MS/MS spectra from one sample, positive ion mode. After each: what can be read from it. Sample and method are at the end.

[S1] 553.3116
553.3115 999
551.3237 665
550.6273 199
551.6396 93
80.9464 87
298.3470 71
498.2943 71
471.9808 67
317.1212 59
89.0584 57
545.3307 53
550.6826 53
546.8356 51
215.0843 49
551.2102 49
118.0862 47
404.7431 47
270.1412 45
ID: Composition C28H50KO8+; not identified further. Another ion of the same compound would help confirm this. tR 12.6 min.

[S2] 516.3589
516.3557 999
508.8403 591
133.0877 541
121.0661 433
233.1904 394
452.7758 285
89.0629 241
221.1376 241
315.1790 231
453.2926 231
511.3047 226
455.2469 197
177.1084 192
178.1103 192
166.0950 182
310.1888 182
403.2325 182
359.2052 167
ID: Ion formula probably C28H51O8+. What was isolated is the M+1 isotope of that ion. tR 13.6 min.

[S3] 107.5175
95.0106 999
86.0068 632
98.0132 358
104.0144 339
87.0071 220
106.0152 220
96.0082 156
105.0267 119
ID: No confident match or formula. tR 14.9 min.

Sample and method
Organism or sample type: Citrus sinensis
Acquired on: maXis 4G
Material: leaf
Extract: ethanol (100%)
Study: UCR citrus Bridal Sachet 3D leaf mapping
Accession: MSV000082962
